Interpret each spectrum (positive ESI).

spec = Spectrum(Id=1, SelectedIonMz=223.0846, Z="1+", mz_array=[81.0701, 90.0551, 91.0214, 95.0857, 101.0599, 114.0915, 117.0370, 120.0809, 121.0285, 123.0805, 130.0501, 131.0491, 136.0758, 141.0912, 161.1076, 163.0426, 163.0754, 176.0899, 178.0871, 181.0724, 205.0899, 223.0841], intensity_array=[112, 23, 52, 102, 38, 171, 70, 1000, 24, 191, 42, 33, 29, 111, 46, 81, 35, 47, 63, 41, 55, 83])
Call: Fragments with one fitting formula: 120.0809 C8H10N+, 81.0701 C6H9+. Often a marker: 120.0809 (phenylalanine immonium); isomers are possible. tR 36 s.

spec = Spectrum(Id=2, SelectedIonMz=304.1490, Z="1+", mz_array=[70.0292, 74.0240, 84.0447, 84.0810, 85.0286, 86.0967, 99.0554, 100.0395, 101.0600, 127.0393, 127.0504, 128.0166, 129.0548, 132.1021, 141.0183, 143.1181, 145.0610, 173.0560, 189.1236, 201.1236, 240.1346, 241.1565], intensity_array=[151, 47, 48, 61, 165, 850, 52, 52, 46, 55, 202, 88, 1000, 426, 98, 178, 284, 218, 116, 114, 228, 45], annotation=["C3H4NO+", "C2H4NO2+", "C4H6NO+", "C5H10N+", "C4H5O2+", "C5H12N+", "C4H7N2O+", "C4H6NO2+", "C5H9O2+", "C6H7O3+ (C6H15N3O3 lost)", "C5H7N2O2+ (C7H15NO4 lost)", "", "C6H9O3+ (C6H13N3O3 lost)", "C6H14NO2+ (C6H8N2O4 lost)", "C6H5O4+ (C6H17N3O2 lost)", "C7H15N2O+ (C5H7NO5 lost)", "C5H9N2O3+ (C7H13NO3 lost)", "C6H9N2O4+ (C6H13NO2 lost)", "C8H17N2O3+ (C4H5NO3 lost)", "C9H17N2O3+ (C3H5NO3 lost)", "C11H18N3O3+ (CH2O2 + H2O lost)", ""])
Call: Best ion formula, uncertain: C12H22N3O6+. This scan alone may not settle the call. Confidence 0.50. tR 36 s.
Ranked candidates for C12H21N3O6 [M+H]+: Asp-Gly-Leu, CC(C)CC(NC(=O)CNC(=O)C(N)CC(=O)O)C(=O)O 7% | Asp-Gly-Ile, CCC(C)C(NC(=O)CNC(=O)C(N)CC(=O)O)C(=O)O 4% | something else 89%

spec = Spectrum(Id=3, SelectedIonMz=360.1300, Z="1+", mz_array=[85.0287, 92.0166, 114.0664, 116.0707, 120.0810, 121.0287, 124.0760, 138.0916, 141.0182, 165.1026, 166.0866, 183.0653, 183.1132, 184.0972, 185.1002, 195.0403, 200.0720, 360.1301], intensity_array=[22, 21, 34, 22, 323, 36, 21, 116, 28, 21, 373, 21, 34, 1000, 37, 22, 21, 61], annotation=["", "", "", "", "C8H10N+", "", "", "C8H12NO+", "", "", "C9H12NO2+ (C6H10O7 lost)", "", "", "C9H14NO3+ (C6H8O6 lost)", "", "", "", "C15H22NO9+ (precursor)"])
Call: Likely formula C15H21NO9 ([M+H]+, ion C15H22NO9+). Class: Organooxygen compounds. Confidence 0.81. tR 36 s.

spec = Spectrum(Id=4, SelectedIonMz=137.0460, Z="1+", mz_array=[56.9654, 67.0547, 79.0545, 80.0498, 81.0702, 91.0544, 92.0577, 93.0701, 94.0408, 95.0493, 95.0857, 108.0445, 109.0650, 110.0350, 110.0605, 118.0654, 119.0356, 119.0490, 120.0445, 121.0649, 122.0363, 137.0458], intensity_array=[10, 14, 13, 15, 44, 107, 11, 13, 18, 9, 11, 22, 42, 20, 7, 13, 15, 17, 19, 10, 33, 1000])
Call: Likely formula C5H4N4O ([M+H]+, ion C5H5N4O+). tR 37 s.

spec = Spectrum(Id=5, SelectedIonMz=297.1800, Z="1+", mz_array=[70.0292, 72.0448, 74.0240, 84.0809, 85.0286, 100.0758, 107.0495, 114.0664, 121.0286, 123.0442, 123.0802, 126.0913, 130.0503, 136.0759, 165.0549, 166.0726, 169.1338, 182.0813, 185.1286, 251.1028, 280.1541, 297.1808], intensity_array=[105, 25, 30, 42, 120, 1000, 26, 307, 56, 27, 27, 31, 24, 246, 119, 228, 521, 114, 52, 149, 27, 313], annotation=["C3H4NO+", "", "", "C5H10N+", "C4H5O2+", "C5H10NO+ (C10H15NO3 lost)", "", "", "C7H5O2+ (C8H20N2O2 lost)", "", "", "", "", "C8H10NO+ (C7H15NO3 lost)", "C9H9O3+ (C6H16N2O lost)", "", "C9H17N2O+ (C6H8O3 lost)", "C9H12NO3+ (C6H13NO lost)", "C9H17N2O2+ (C6H8O2 lost)", "", "", "C15H25N2O4+ (precursor)"])
Call: Best ion formula, uncertain: C15H25N2O4+. Confidence 0.73. tR 38 s.

spec = Spectrum(Id=6, SelectedIonMz=170.0446, Z="1+", mz_array=[70.0656, 79.0545, 81.0702, 94.0289, 95.0129, 96.0161, 100.0758, 111.0442, 124.0395, 124.0757, 124.0868, 125.0597, 151.0865, 152.0342, 152.0706], intensity_array=[24, 22, 37, 120, 1000, 25, 25, 103, 417, 49, 46, 50, 24, 41, 38], annotation=["", "", "", "C5H4NO+ (C2H4O3 lost)", "C5H3O2+ (C2H5NO2 lost)", "", "", "C6H7O2+ (CHNO2 lost)", "C6H6NO2+ (CH2O2 lost)", "", "", "", "", "C7H6NO3+ (H2O lost)", ""])
Call: Tentatively N-(2-furoyl)glycine, O=C(O)CNC(=O)c1ccco1 (C7H7NO4, [M+H]+). Confidence 0.58. tR 38 s.
Ranked candidates for C7H7NO4 [M+H]+: N-(2-furoyl)glycine, O=C(O)CNC(=O)c1ccco1 58% | something else 42%

spec = Spectrum(Id=7, SelectedIonMz=242.1002, Z="1+", mz_array=[70.0656, 84.0809, 110.0351, 111.0444, 112.0370, 121.0286, 123.0442, 127.0501, 128.0457, 134.0967, 144.0811, 153.0527, 161.1076, 162.0551, 165.0549, 178.0861, 196.0961, 223.1079, 224.0906, 225.1255, 225.1602, 242.1001], intensity_array=[64, 72, 32, 26, 90, 38, 114, 34, 96, 43, 43, 78, 106, 54, 53, 79, 33, 33, 153, 28, 39, 1000], annotation=["C4H8N+ (C5H9NaO5 lost)", "C5H10N+ (C4H7NaO5 lost)", "", "C6H7O2+ (C3H10NNaO3 lost)", "C3H7NNaO2+ (C6H10O3 lost)", "C7H5O2+ (C2H12NNaO3 lost)", "C7H7O2+ (C2H10NNaO3 lost)", "", "", "", "", "C6H10NaO3+ (C3H7NO2 lost)", "", "", "C9H9O3+ (H8NNaO2 lost)", "", "", "", "C9H15NNaO4+ (H2O lost)", "", "", "C9H17NNaO5+ (precursor)"])
Call: [M+Na]+ of C9H17NO5; a weak lead is pantothenic acid, CC(C)(CO)C(O)C(=O)NCCC(=O)O or something close to it. Confidence 0.51. tR 39 s.
Ranked candidates for C9H17NO5 [M+Na]+: pantothenic acid, CC(C)(CO)C(O)C(=O)NCCC(=O)O 33% | something else 67%

spec = Spectrum(Id=8, SelectedIonMz=213.0981, Z="1+", mz_array=[70.0656, 72.0812, 98.0602, 121.0287, 135.0917, 137.0235, 149.1075, 150.0077, 151.0392, 165.1027, 166.0862, 170.0801, 177.1026, 185.1036, 186.1071, 194.0813, 195.1133, 196.0603, 213.0985], intensity_array=[21, 38, 21, 34, 67, 54, 48, 29, 21, 22, 21, 353, 124, 1000, 26, 32, 103, 23, 21], annotation=["", "", "", "", "", "", "", "", "", "", "", "C6H10N4O2+•", "", "C7H13N4O2+ (CO lost)", "", "", "", "", "C8H13N4O3+ (precursor)"])
Call: Tentatively CN(C=O)c1c(N)n(C)c(=O)n(C)c1=O (C8H12N4O3, [M+H]+). Class: Diazines. Confidence 0.65. tR 39 s.
Ranked candidates for C8H12N4O3 [M+H]+: CN(C=O)c1c(N)n(C)c(=O)n(C)c1=O 65% | something else 35%

spec = Spectrum(Id=9, SelectedIonMz=200.1281, Z="1+", mz_array=[56.0501, 79.0545, 81.0702, 84.0446, 91.0545, 93.0700, 97.0649, 107.0493, 119.0857, 124.1123, 125.0599, 128.1071, 135.0807, 136.0746, 136.1121, 152.1073, 154.0864, 164.1071, 170.1178, 182.0814, 182.1175, 200.1283], intensity_array=[152, 498, 157, 263, 134, 228, 365, 210, 206, 123, 663, 143, 163, 172, 162, 139, 932, 344, 313, 1000, 630, 675], annotation=["C3H6N+ (C7H12O3 lost)", "C6H7+ (C4H11NO3 lost)", "C6H9+ (C4H9NO3 lost)", "C4H6NO+ (C6H12O2 lost)", "C7H7+ (C3H11NO3 lost)", "C7H9+ (C3H9NO3 lost)", "C6H9O+ (C4H9NO2 lost)", "C7H7O+ (C3H11NO2 lost)", "C9H11+ (CH7NO3 lost)", "C8H14N+ (C2H4O3 lost)", "C7H9O2+ (C3H9NO lost)", "C7H14NO+ (C3H4O2 lost)", "C9H11O+ (CH7NO2 lost)", "", "C9H14N+ (CH2O2 + H2O lost)", "C9H14NO+ (CH4O2 lost)", "C8H12NO2+ (C2H6O lost)", "C10H14NO+ (2 H2O lost)", "C9H16NO2+ (CH2O lost)", "", "C10H16NO2+ (H2O lost)", "C10H18NO3+ (precursor)"])
Call: Ion formula C10H18NO3+; adduct and structure open. Confidence 0.95. tR 39 s.

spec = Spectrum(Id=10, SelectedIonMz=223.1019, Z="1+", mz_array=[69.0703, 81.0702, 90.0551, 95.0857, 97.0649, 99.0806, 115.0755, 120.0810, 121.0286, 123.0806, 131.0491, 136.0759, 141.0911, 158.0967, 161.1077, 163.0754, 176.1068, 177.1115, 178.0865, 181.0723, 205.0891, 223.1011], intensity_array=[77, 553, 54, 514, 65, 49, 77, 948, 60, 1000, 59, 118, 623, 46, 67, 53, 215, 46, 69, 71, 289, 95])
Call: Fragments with one fitting formula: 161.1077 C10H13N2+, 120.0810 C8H10N+, 90.0551 C3H8NO2+, 81.0702 C6H9+, 69.0703 C5H9+. Often a marker: 120.0810 (phenylalanine immonium); isomers are possible. tR 39 s.

spec = Spectrum(Id=11, SelectedIonMz=158.0814, Z="1+", mz_array=[55.0548, 70.0655, 83.0494, 84.0527, 98.0601, 112.0758, 140.0707, 158.0815], intensity_array=[302, 35, 1000, 27, 106, 44, 77, 20], annotation=["C4H7+ (C3H5NO3 lost)", "", "C5H7O+ (C2H5NO2 lost)", "", "C5H8NO+ (C2H4O2 lost)", "C6H10NO+ (CH2O2 lost)", "C7H10NO2+ (H2O lost)", "C7H12NO3+ (precursor)"])
Call: Likely formula C7H11NO3 ([M+H]+, ion C7H12NO3+). This scan alone may not settle the call. Confidence 0.78. tR 40 s.
Ranked candidates for C7H11NO3 [M+H]+: Tiglylglycine, CC=C(C)C(=O)NCC(=O)O 15% | CC(C)=CC(=O)NCC(=O)O 6% | something else 79%

spec = Spectrum(Id=12, SelectedIonMz=287.1600, Z="1+", mz_array=[81.0702, 84.0446, 85.0286, 95.0857, 99.0806, 100.0758, 101.0712, 112.0507, 123.0806, 129.0659, 130.0501, 141.0912, 141.1024, 147.0766, 154.0612, 164.9861, 182.9967, 185.0125, 211.1083, 264.9690, 269.1497, 287.1610], intensity_array=[147, 397, 360, 279, 460, 144, 223, 147, 320, 327, 1000, 251, 225, 386, 181, 349, 591, 296, 357, 174, 146, 152], annotation=["C6H9+", "C4H6NO+", "C4H5O2+", "C7H11+ (C6H12N2O5 lost)", "C6H11O+ (C7H12N2O4 lost)", "C5H10NO+ (C8H13NO4 lost)", "C4H9N2O+ (C9H14O4 lost)", "", "C8H11O+ (C5H12N2O4 lost)", "C5H9N2O2+ (C8H14O3 lost)", "C5H8NO3+ (C8H15NO2 lost)", "C8H13O2+ (C5H10N2O3 lost)", "C7H13N2O+ (C6H10O4 lost)", "C5H11N2O3+ (C8H12O2 lost)", "", "", "", "", "C10H15N2O3+ (C3H8O2 lost)", "", "C13H21N2O4+ (H2O lost)", "C13H23N2O5+ (precursor)"])
Call: Best ion formula, uncertain: C13H23N2O5+. Class: Carboxylic acids and derivatives. Confidence 0.70. tR 40 s.

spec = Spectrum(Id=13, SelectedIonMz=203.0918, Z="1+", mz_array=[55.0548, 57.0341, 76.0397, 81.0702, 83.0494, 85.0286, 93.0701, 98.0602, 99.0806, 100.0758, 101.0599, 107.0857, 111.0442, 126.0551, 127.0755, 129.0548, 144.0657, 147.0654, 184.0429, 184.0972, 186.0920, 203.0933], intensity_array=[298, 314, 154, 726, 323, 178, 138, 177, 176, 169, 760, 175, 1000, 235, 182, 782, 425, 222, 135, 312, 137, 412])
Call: Precursor loses C6H10O4 to 57.0341. Fragments with one fitting formula: 144.0657 C6H10NO3+, 93.0701 C7H9+, 85.0286 C4H5O2+, 83.0494 C5H7O+, 81.0702 C6H9+, 57.0341 C3H5O+, 55.0548 C4H7+. tR 41 s.

spec = Spectrum(Id=14, SelectedIonMz=334.1121, Z="1+", mz_array=[56.0500, 60.0813, 85.0286, 86.0966, 104.0530, 109.0649, 132.1022, 137.0600, 141.0546, 143.0452, 150.0585, 155.0704, 157.0499, 158.1177, 173.0811, 185.0560, 202.0701, 203.0711, 334.1124], intensity_array=[29, 24, 101, 39, 139, 22, 21, 74, 23, 43, 60, 23, 91, 24, 35, 115, 1000, 31, 323], annotation=["", "", "C4H5O2+", "", "", "", "", "C8H9O2+ (C4H8N5NaO3 lost)", "", "C5H7N2O3+ (C7H10N3NaO2 lost)", "", "", "C7H9O4+ (C5H8N5NaO lost)", "", "", "C7H9N2O4+ (C5H8N3NaO lost)", "C7H9N5NaO+ (C5H8O4 lost)", "", "C12H17N5NaO5+ (precursor)"])
Call: Likely formula C12H17N5O5 ([M+Na]+, ion C12H17N5NaO5+). Confidence 0.72. tR 42 s.
Ranked candidates for C12H17N5O5 [M+Na]+: N2,N2-Dimethylguanosine, CN(C)c1nc2c(ncn2C2OC(CO)C(O)C2O)c(=O)[nH]1 22% | something else 78%

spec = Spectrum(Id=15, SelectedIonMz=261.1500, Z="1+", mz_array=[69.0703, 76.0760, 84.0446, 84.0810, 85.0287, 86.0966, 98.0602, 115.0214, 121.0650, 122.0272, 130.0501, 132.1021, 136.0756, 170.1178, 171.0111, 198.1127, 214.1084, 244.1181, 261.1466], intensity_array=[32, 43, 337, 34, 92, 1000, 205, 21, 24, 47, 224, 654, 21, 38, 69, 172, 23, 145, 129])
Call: Fragments with one fitting formula: 85.0287 C4H5O2+. tR 42 s.

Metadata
Sample origin: Homo sapiens
Mass spectrometer: Q Exactive
Study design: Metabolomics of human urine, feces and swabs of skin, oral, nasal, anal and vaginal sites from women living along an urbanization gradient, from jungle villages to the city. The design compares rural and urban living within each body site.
Run details: extract: methanol; clinical group: healthy; method: C18 positive ESI, Q Exactive; material: urine
Title: Amerindians UrbanizationGradient
Repository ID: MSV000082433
